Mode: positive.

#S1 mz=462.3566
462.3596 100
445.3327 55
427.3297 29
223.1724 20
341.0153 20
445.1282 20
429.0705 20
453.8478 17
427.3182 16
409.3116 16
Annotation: Tentative composition C28H48NO4+. tR 75 s.

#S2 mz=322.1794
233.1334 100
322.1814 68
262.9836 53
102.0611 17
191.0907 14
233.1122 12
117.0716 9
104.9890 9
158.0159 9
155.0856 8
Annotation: Tentative composition C21H24NO2+. Confidence 0.66. tR 76 s.
Assigned peaks: 322.1814: C21H24NO2+ (precursor) | 233.1334: C18H17+ (loss of C3H7NO2) | 155.0856: C12H11+

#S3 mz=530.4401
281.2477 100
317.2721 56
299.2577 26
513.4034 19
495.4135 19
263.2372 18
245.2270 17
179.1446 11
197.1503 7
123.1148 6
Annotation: Likely formula C30H56O6 ([M+NH4]+, ion C30H60NO6+). Confidence 0.84. tR 77 s.
Assigned peaks: 299.2577: C18H35O3+ | 281.2477: C18H33O2+ | 263.2372: C18H31O+ | 245.2270: C18H29+ | 179.1446: C12H19O+

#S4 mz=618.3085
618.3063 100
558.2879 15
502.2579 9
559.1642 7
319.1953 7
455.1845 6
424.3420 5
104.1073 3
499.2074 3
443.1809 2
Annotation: Losses from the precursor: C2H4O2 to 558.2879. Low-mass fragments fit 104.1073 C5H14NO+. No confident formula. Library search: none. tR 80 s.

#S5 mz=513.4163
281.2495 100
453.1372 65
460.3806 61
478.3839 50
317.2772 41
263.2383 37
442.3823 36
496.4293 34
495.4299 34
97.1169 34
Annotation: Tentative composition C30H57O6+. This ion alone may not settle the call. tR 81 s.

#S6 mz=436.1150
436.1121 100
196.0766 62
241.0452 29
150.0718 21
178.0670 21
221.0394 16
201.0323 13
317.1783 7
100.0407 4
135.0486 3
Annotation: [M+H]+ of C20H16F7NO2; best candidate, uncertain: CC(OC1OCCN=C1c1ccc(F)cc1)c1cc(C(F)(F)F)cc(C(F)(F)F)c1. Class: Benzene and substituted derivatives. Confidence 0.56. tR 89 s.
Candidates for C20H16F7NO2 [M+H]+, with the chance of each: CC(OC1OCCN=C1c1ccc(F)cc1)c1cc(C(F)(F)F)cc(C(F)(F)F)c1: 56% | not listed: 44%
Assigned peaks: 436.1121: C20H17F7NO2+ (precursor) | 150.0718: C9H9FN+

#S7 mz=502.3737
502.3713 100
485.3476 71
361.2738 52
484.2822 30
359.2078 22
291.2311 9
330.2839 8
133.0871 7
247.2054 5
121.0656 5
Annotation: Losses from the precursor: NH3 to 485.3476. Low-mass fragments fit 133.0871 C6H13O3+, 121.0656 C8H9O+. No confident formula. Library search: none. tR 89 s.

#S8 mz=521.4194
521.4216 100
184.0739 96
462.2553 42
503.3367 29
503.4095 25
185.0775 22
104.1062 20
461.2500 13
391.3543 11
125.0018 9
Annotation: Losses from the precursor: H2O to 503.4095. No confident formula. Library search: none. tR 98 s.

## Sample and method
Organism or sample type: Homo sapiens
Treatment: electroconvulsive therapy
Clinical group: treatment-resistant depression
Material: blood plasma
Time: about 3 weeks, before tenth ECT
Method: QTOF positive mode
Title: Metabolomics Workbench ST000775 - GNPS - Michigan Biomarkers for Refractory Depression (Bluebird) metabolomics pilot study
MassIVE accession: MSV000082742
